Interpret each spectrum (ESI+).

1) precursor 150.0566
strong [> 33 %]: m/z 84.0430 [C4H6NO+ loss of CH6OS]
medium [8–33 %]: m/z 61.0105 [C2H5S+ loss of C3H7NO2], 74.0220 [C2H4NO2+ loss of C3H8S], 87.0248 [C4H7S+ loss of CH5NO2], 102.0538 [C4H8NO2+ loss of CH4S], 104.0530 [C4H10NS+ loss of CH2O2], 110.0328, 133.0307 [C5H9O2S+ loss of NH3], 135.0296, 136.0117
What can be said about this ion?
The ion is C5H12NO2S+. A better scan would help confirm this. Confidence 0.95. RT = 0.3 min

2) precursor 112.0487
strong [> 33 %]: m/z 95.0222 [C4H3N2O+ loss of NH3]
medium [8–33 %]: m/z 94.0385 [C4H4N3+ loss of H2O], 96.0251, 112.0503 [C4H6N3O+ precursor]
weak [≤ 8 %]: m/z 67.0273 [C3H3N2+ loss of CH3NO]
Best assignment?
Tentatively Cytosine, N=c1ccnc(O)[nH]1 (C4H5N3O, [M+H]+). Confidence 0.52. RT = 0.4 min.
Candidates for C4H5N3O [M+H]+, with the chance of each: Cytosine, N=c1ccnc(O)[nH]1: 0.52 | 4-methanimidoyl-1,3-dihydroimidazol-2-one, N=Cc1c[nH]c(=O)[nH]1: 0.06 | Isocytosine, Nc1nc(=O)cc[nH]1: 0.06 | none of these: 0.36

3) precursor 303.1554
strong [> 33 %]: m/z 303.1552 [C14H19N6O2+ precursor]
medium [8–33 %]: m/z 191.1028, 267.1349 [C14H15N6+ loss of 2 H2O]
weak [≤ 8 %]: m/z 150.0035, 150.0634, 174.0766 [C8H8N5+], 226.0940 [C13H12N3O+ loss of CH7N3O], 255.1331 [C13H15N6+ loss of CH4O2], 268.1386, 285.1434 [C14H17N6O+ loss of H2O]
Which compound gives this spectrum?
Ion C14H19N6O2+, likely [M+H]+ of C14H18N6O2; structure open. Confidence 0.88. RT = 0.6 min.
Candidates for C14H18N6O2 [M+H]+, with the chance of each: Nc1nc(NC2CC2)c2ncn(C=C3CC3(CO)CO)c2n1: 0.31 | C=CCNc1nc(N)nc2c1ncn2C=C1CC1(CO)CO: 0.05 | none of these: 0.64

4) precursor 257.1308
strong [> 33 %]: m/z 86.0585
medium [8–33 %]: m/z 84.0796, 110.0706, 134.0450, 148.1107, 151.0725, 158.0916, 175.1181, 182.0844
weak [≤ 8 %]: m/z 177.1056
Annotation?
By mass alone: 86.0585 C4H8NO+, 84.0796 C5H10N+. Candidate ion formulas, none certain: C12H21N2O2S+ 0.32. RT = 0.7 min

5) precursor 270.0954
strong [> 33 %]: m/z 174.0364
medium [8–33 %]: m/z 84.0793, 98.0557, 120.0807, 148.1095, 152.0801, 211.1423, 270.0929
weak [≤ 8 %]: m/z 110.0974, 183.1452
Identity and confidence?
Candidate ion formulas, none certain: C12H16NO6+ 0.66. Top candidate: [M+H]+ of C12H15NO6. Assuming C12H16NO6+: assigned ions: 174.0364 C6H8NO5+, 148.1095 C10H14N+, 120.0807 C8H10N+, 84.0793 C5H10N+. RT = 0.7 min

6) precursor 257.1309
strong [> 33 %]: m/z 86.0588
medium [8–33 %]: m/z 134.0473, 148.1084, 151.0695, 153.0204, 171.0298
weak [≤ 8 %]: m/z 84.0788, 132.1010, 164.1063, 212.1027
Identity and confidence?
By mass alone: 86.0588 C4H8NO+, 84.0788 C5H10N+. RT = 0.7 min

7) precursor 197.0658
strong [> 33 %]: m/z 140.0441 [C5H6N3O2+ loss of C2H3NO]
medium [8–33 %]: m/z 182.0427, 197.0655 [C7H9N4O3+ precursor]
weak [≤ 8 %]: m/z 69.0444 [C3H5N2+], 109.0673, 135.0898, 141.0470, 142.0458, 153.1013
Best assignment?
Tentatively 1,7-dimethyluric acid, Cn1c(=O)[nH]c2[nH]c(=O)n(C)c2c1=O (C7H8N4O3, [M+H]+). Confidence 0.59. RT = 0.7 min.
Candidates for C7H8N4O3 [M+H]+, with the chance of each: 1,7-dimethyluric acid, Cn1c(=O)[nH]c2[nH]c(=O)n(C)c2c1=O: 0.59 | 6,8-dihydroxy-3,7-dimethylpurin-2-one, Cn1c(=O)[nH]c(=O)c2c1[nH]c(=O)n2C: 0.03 | none of these: 0.38

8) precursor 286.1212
strong [> 33 %]: m/z 115.0480 [C4H7N2O2+]
medium [8–33 %]: m/z 88.0195 [C3H6NS+], 95.0612 [C5H7N2+], 127.0194 [C6H7OS+], 142.0931, 159.0186, 249.0851
weak [≤ 8 %]: m/z 124.0829, 203.0821 [C8H15N2O2S+ loss of C4H5NO], 284.0758
What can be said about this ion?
Ion formula probably C12H20N3O3S+. Confidence 0.52. RT = 0.8 min

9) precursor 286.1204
strong [> 33 %]: m/z 115.0486 [C4H7N2O2+], 127.0189 [C6H7OS+]
medium [8–33 %]: m/z 88.0208 [C3H6NS+], 125.0037 [C6H5OS+], 159.0207 [C5H7N2O2S+]
weak [≤ 8 %]: m/z 116.0511, 116.0701 [C5H10NO2+], 120.0821 [C5H14NS+], 124.0840 [C6H10N3+], 147.0213
Identity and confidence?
Ion formula probably C12H20N3O3S+. Confidence 0.52. RT = 0.8 min

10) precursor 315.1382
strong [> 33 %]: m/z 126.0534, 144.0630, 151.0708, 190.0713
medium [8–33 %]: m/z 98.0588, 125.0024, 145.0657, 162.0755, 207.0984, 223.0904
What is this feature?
Unknown. RT = 0.8 min

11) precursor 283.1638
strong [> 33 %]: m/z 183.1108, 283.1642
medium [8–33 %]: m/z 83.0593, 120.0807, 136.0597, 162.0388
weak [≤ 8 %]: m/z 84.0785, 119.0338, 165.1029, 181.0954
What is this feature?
Candidate ion formulas, none certain: C14H23N2O4+ 0.59. Top candidate: [M+H]+ of C14H22N2O4. Assuming C14H23N2O4+: main product ions: 183.1108 C9H15N2O2+, 181.0954 C9H13N2O2+, 136.0597 C4H10NO4+, 120.0807 C8H10N+, 119.0338 C4H7O4+, 84.0785 C5H10N+, 83.0593 C4H7N2+. RT = 1.0 min

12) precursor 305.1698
strong [> 33 %]: m/z 191.1030
medium [8–33 %]: m/z 150.0637 [C7H8N3O+], 192.1016 [C11H14NO2+], 305.1681 [C14H21N6O2+ precursor]
weak [≤ 8 %]: m/z 127.0058, 130.0593, 149.0804 [C7H9N4+], 156.0816, 174.0720, 176.0691 [C10H10NO2+]
Annotation?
Ion formula probably C14H21N6O2+. Confidence 0.65. RT = 1.0 min.
Candidates for C14H20N6O2 [M+H]+, with the chance of each: Nc1nc(NC2CC2)c2ncn(C3CC(O)C(CO)C3)c2n1: 0.10 | Nc1nc(NC2CC2)c2ncn(C3CC(CO)CC3O)c2n1: 0.04 | none of these: 0.86

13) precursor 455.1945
strong [> 33 %]: m/z 125.0042 [C6H5OS+], 145.0409 [C5H9N2OS+], 254.0943 [C11H16N3O2S+]
medium [8–33 %]: m/z 113.0686 [C5H9N2O+], 124.0745 [C7H10NO+], 135.0894 [C8H11N2+], 138.0898 [C8H12NO+], 170.0616 [C8H12NOS+], 239.0825, 284.1408
What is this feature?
Ion formula probably C20H31N4O6S+. Confidence 0.68. RT = 1.7 min

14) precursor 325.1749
strong [> 33 %]: m/z 207.1112 [C11H15N2O2+], 325.1748 [C16H25N2O5+ precursor]
medium [8–33 %]: m/z 107.0591 [C6H7N2+], 189.1024 [C11H13N2O+], 208.1143
weak [≤ 8 %]: m/z 82.0637 [C5H8N+], 101.0569, 146.0977, 225.1198
What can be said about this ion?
Ion formula probably C16H25N2O5+. A better scan would help confirm this. Confidence 0.70. RT = 1.9 min

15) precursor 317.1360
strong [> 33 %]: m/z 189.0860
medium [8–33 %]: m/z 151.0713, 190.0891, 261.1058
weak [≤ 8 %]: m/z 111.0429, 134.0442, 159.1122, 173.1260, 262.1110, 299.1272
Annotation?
Candidate ion formulas, none certain: C13H21N2O7+ 0.08. RT = 2.1 min

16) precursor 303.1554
strong [> 33 %]: m/z 151.0705, 189.0858 [C8H9N6+], 191.1023 [C8H11N6+], 207.0967 [C8H11N6O+ loss of C6H8O]
medium [8–33 %]: m/z 150.0644 [C7H8N3O+], 174.0764 [C8H8N5+]
weak [≤ 8 %]: m/z 134.0438 [C5H4N5+], 144.0788 [C10H10N+], 152.0724, 190.0889
What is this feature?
Ion C14H19N6O2+, likely [M+H]+ of C14H18N6O2; structure open. Confidence 0.74. RT = 2.2 min.
Candidates for C14H18N6O2 [M+H]+, with the chance of each: Nc1nc(NC2CC2)c2ncn(C=C3CC3(CO)CO)c2n1: 0.27 | Nc1nc(NC2CC2)c2c(n1)n(C1C=CC(CO)C1)c[n+]2[O-]: 0.05 | C=CCNc1nc(N)nc2c1ncn2C=C1CC1(CO)CO: 0.03 | none of these: 0.65

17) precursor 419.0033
strong [> 33 %]: m/z 189.0876, 221.0171, 238.9826, 240.9815 [C11H7Cl2O2+], 419.0031 [C12H19Cl3NaO8+ precursor]
medium [8–33 %]: m/z 118.0842, 151.0714 [C7H12NaO2+], 182.9955, 191.1030, 299.1244
What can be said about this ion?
Ion formula probably C12H19Cl3NaO8+. Likely class: Organooxygen compounds. Confidence 0.62. RT = 2.4 min.
Candidates for C12H19Cl3O8 [M+Na]+, with the chance of each: Sucralose, OCC1OC(OC2(CCl)OC(CCl)C(O)C2O)C(O)C(O)C1Cl: 0.26 | OCC1OC(CCl)(OC2OC(CCl)C(Cl)C(O)C2O)C(O)C1O: 0.11 | OC1C(CCl)OC(OC2(CCl)OC(CCl)C(O)C2O)C(O)C1O: 0.08 | OCC1(OC2OC(CCl)C(Cl)C(O)C2O)OC(CCl)C(O)C1O: 0.08 | CC1(OC2OC(CO)C(Cl)C(O)C2O)OC(C(Cl)Cl)C(O)C1O: 0.03 | none of these: 0.44

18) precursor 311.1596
strong [> 33 %]: m/z 311.1595 [C15H23N2O5+ precursor]
medium [8–33 %]: m/z 193.0959 [C10H13N2O2+], 211.1063 [C10H15N2O3+]
weak [≤ 8 %]: m/z 101.0579 [C5H9O2+], 112.0374 [C5H6NO2+], 132.0793 [C9H10N+], 194.0983, 209.1264 [C11H17N2O2+], 293.1460 [C15H21N2O4+ loss of H2O], 309.1812
Best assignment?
Ion formula probably C15H23N2O5+. Confidence 0.68. RT = 2.5 min.
Candidates for C15H22N2O5 [M+H]+, with the chance of each: 5-[[3-(4-carboxybutoxy)-2-pyridinyl]amino]pentanoic acid, O=C(O)CCCCNc1ncccc1OCCCCC(=O)O: 0.31 | O=C(O)CCCCN(CCCCC(=O)O)c1ncccc1O (in silico): 0.03 | none of these: 0.66

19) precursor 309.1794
strong [> 33 %]: m/z 209.1266 [C11H17N2O2+], 309.1799 [C16H25N2O4+ precursor]
medium [8–33 %]: m/z 101.0579 [C5H9O2+], 109.0729, 147.0894 [C9H11N2+], 210.1286
weak [≤ 8 %]: m/z 83.0454, 84.0802 [C5H10N+], 129.1019 [C6H13N2O+], 135.0882
What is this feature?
Ion formula probably C16H25N2O4+. Confidence 0.64. RT = 2.6 min

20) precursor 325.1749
strong [> 33 %]: m/z 225.1220 [C11H17N2O3+], 325.1747 [C16H25N2O5+ precursor]
medium [8–33 %]: m/z 125.0695 [C6H9N2O+], 126.0530 [C6H8NO2+], 207.1118 [C11H15N2O2+]
weak [≤ 8 %]: m/z 124.0616, 163.0868 [C9H11N2O+], 181.0980 [C14H13+], 208.1140, 307.1654 [C16H23N2O4+ loss of H2O]
What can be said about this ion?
Ion formula probably C16H25N2O5+. A better scan would help confirm this. Confidence 0.69. RT = 2.7 min

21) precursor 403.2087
strong [> 33 %]: m/z 191.1026, 287.1595
medium [8–33 %]: m/z 192.1049, 217.1186, 289.1401
weak [≤ 8 %]: m/z 241.1172, 288.1613, 307.1509, 313.1758 [C16H21N6O+ loss of C3H6O3], 385.1964 [C19H25N6O3+ loss of H2O]
Annotation?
Ion C19H27N6O4+, likely [M+H]+ of C19H26N6O4; structure open. Confidence 0.77. RT = 2.7 min

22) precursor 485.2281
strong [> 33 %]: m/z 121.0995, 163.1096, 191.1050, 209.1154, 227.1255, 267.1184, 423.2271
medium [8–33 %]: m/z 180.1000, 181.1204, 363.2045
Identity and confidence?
Unknown. RT = 2.9 min

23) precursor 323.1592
strong [> 33 %]: m/z 136.0739 [C8H10NO+], 164.0688 [C9H10NO2+]
medium [8–33 %]: m/z 124.0738 [C7H10NO+], 165.0720, 182.0812 [C9H12NO3+]
weak [≤ 8 %]: m/z 96.0789, 137.0762
What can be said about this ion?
Ion formula probably C16H23N2O5+. Confidence 0.51. RT = 3.1 min

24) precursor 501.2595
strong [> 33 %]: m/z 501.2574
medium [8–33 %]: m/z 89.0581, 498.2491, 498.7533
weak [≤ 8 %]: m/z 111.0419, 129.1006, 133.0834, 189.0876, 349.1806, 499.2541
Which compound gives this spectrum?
By mass alone: 89.0581 C4H9O2+. RT = 3.6 min

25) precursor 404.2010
strong [> 33 %]: m/z 404.2001 [C20H31NNaO6+ precursor]
medium [8–33 %]: m/z 279.1340
weak [≤ 8 %]: m/z 130.0617 [C7H9NNa+], 166.0877, 180.1014 [C10H14NO2+], 206.1161 [C12H16NO2+], 303.1356, 349.1804, 391.1949, 402.1857
Best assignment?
Ion formula probably C20H31NNaO6+. This ion alone may not settle the call. Confidence 0.73. RT = 3.6 min

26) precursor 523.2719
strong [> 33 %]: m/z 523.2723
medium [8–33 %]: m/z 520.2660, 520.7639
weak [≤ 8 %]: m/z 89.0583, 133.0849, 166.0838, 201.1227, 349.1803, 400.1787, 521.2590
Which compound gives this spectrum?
By mass alone: 89.0583 C4H9O2+. RT = 3.6 min

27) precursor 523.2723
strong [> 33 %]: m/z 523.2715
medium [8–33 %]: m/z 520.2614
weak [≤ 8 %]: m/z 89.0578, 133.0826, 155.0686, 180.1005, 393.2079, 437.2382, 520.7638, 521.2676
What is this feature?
By mass alone: 89.0578 C4H9O2+. RT = 3.7 min

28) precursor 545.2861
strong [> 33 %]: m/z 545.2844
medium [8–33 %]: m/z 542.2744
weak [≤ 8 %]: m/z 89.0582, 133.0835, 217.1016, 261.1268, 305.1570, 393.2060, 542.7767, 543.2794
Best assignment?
By mass alone: 89.0582 C4H9O2+. RT = 3.7 min

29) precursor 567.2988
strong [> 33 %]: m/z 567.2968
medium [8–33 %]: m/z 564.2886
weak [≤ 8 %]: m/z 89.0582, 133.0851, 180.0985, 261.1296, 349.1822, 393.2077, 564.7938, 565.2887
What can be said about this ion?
By mass alone: 89.0582 C4H9O2+. RT = 3.7 min

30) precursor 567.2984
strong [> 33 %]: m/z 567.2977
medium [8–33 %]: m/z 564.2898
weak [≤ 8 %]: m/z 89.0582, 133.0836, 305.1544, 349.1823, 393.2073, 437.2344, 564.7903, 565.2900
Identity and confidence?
By mass alone: 89.0582 C4H9O2+. RT = 3.7 min

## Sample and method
Species: Homo sapiens
MS platform: maXis
Preparation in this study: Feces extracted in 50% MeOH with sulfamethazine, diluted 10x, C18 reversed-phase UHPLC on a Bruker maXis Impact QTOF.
Method: C18 RP-UHPLC, Bruker maXis Impact
Material: feces
Clinical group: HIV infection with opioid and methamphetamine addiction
Extract: 50% methanol
Treatment: no buffer
Title: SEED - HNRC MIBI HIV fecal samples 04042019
Keywords: CMI, SEED, HIV, fecal, Human
